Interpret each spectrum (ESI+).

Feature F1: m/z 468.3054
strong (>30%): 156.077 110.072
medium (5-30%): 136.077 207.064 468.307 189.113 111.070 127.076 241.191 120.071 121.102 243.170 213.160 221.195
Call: Best ion formula, uncertain: C24H42N3O6+. Class: Carboxylic acids and derivatives. Confidence 0.79. RT 260 s.
Peaks:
110.072: C5H8N3+
127.076: C7H11O2+
156.077: C6H10N3O2+
207.064: C11H11O4+
241.191: C13H25N2O2+
243.170: C12H23N2O3+
468.307: C24H42N3O6+ precursor

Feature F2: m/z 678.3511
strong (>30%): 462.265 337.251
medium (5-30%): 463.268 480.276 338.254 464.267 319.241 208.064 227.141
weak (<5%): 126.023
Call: Likely formula C32H55NO12S ([M+H]+, ion C32H56NO12S+). RT 261 s.

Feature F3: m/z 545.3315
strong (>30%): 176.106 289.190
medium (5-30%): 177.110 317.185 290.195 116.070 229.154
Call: Likely formula C29H44N4O6 ([M+H]+, ion C29H45N4O6+). Confidence 0.79. RT 261 s.
Peaks:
116.070: C5H10NO2+
176.106: C11H14NO+
229.154: C11H21N2O3+
289.190: C17H25N2O2+
317.185: C18H25N2O3+

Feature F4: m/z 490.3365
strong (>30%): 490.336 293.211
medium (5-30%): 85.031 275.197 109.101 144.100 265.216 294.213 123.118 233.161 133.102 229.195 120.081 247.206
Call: Small ions: 120.081 C8H10N+, 109.101 C8H13+. RT 264 s.

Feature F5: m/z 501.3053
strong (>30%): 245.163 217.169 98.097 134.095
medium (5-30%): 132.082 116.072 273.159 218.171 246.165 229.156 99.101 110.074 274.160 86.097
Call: Small ions: 98.097 C6H12N+, 86.097 C5H12N+. RT 271 s.

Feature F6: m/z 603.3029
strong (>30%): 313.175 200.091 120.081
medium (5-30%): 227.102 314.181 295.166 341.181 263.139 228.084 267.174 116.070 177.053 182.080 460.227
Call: Small ions: 116.070 C5H10NO2+. RT 273 s.

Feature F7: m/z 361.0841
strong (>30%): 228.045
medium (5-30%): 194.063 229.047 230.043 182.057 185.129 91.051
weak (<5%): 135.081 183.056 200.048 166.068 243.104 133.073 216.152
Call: Likely formula C17H16N2O5S ([M+H]+, ion C17H17N2O5S+). Confidence 0.75. RT 278 s.
Peaks:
135.081: C9H11O+
194.063: C10H12NOS+
228.045: C10H12O4S+•
230.043: C12H8NO4+

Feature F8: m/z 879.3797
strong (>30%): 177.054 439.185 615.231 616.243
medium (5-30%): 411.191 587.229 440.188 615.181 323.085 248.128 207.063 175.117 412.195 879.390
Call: Best ion formula, uncertain: C48H55N4O12+. Confidence 0.74. RT 281 s.
Peaks:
177.054: C10H9O3+
207.063: C9H9N3O3+•
248.128: C14H18NO3+
411.191: C23H27N2O5+
439.185: C24H27N2O6+
615.181: C32H29N3O10+•
615.231: C34H35N2O9+
616.243: C37H34N3O6+

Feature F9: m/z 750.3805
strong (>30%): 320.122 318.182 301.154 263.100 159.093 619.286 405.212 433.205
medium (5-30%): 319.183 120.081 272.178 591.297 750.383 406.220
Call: Likely formula C38H51N7O9 ([M+H]+, ion C38H52N7O9+). Class: Polypeptides. This scan alone may not settle the call. Confidence 0.81. RT 285 s.
Peaks:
120.081: C8H10N+
301.154: C17H21N2O3+
591.297: C36H39N4O4+
619.286: C32H39N6O7+
750.383: C38H52N7O9+ precursor

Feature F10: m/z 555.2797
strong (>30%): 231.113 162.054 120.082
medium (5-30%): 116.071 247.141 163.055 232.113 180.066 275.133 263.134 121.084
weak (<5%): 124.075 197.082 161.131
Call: Best ion formula, uncertain: C29H39N4O7+. Confidence 0.87. RT 290 s.
Peaks:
116.071: C5H10NO2+
124.075: C7H10NO+
162.054: C9H8NO2+
180.066: C9H10NO3+
197.082: C11H9N4+
231.113: C13H15N2O2+
263.134: C9H19N4O5+
275.133: C10H19N4O5+

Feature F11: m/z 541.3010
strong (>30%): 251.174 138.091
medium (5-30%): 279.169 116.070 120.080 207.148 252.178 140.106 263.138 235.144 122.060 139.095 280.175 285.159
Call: Likely formula C29H40N4O6 ([M+H]+, ion C29H41N4O6+). Confidence 0.72. RT 307 s.
Peaks:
116.070: C5H10NO2+
120.080: C8H10N+
122.060: C7H8NO+
138.091: C8H12NO+
140.106: C8H14NO+
207.148: C12H19N2O+
235.144: C13H19N2O2+
251.174: C14H23N2O2+
263.138: C14H19N2O3+
279.169: C15H23N2O3+
285.159: C17H21N2O2+

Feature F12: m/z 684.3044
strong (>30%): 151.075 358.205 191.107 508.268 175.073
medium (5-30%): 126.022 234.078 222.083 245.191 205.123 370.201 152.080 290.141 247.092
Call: Best ion formula, uncertain: C33H50NO12S+. Confidence 0.58. RT 307 s.
Peaks:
126.022: C2H8NO3S+
151.075: C9H11O2+
191.107: C12H15O2+
234.078: C9H16NO4S+
290.141: C13H24NO4S+
370.201: C22H28NO4+
508.268: C30H38NO6+
Chance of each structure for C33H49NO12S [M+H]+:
CC(=CCCC1(C)CCc2cc(OC3OC(C(=O)O)C(O)C(O)C3O)c(C)c(C)c2O1)CCC=C(C)CCC(=O)NCCS(=O)(=O)O (in silico), p=0.14
not listed, p=0.86

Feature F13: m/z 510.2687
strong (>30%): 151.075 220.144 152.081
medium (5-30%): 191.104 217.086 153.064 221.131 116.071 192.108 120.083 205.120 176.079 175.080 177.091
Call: Small ions: 116.071 C5H10NO2+. RT 308 s.

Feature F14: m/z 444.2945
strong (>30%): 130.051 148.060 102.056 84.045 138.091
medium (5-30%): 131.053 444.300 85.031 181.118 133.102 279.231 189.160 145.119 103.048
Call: Best ion formula, uncertain: C23H42NO7+. RT 310 s.

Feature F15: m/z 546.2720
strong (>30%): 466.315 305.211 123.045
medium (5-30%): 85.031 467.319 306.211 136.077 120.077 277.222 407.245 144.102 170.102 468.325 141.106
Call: Mass differences fit SO3 to 466.315. Small ions: 144.102 C7H14NO2+. RT 314 s.

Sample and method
Sample origin: Mus musculus
Acquired on: maXis
Study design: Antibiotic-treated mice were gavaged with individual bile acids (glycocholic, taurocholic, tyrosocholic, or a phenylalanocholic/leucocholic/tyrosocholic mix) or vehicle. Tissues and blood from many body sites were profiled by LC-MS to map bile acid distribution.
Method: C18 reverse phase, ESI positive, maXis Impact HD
Health: healthy
Extract: methanol-water (7:3)
Treatment: gavage of Glycocholic acid
Background: antibiotic treated (ampicillin, vancomycin, neomycin, metronidazole)
Material: caecum
Dataset: Antibiotic Mice All Tissue
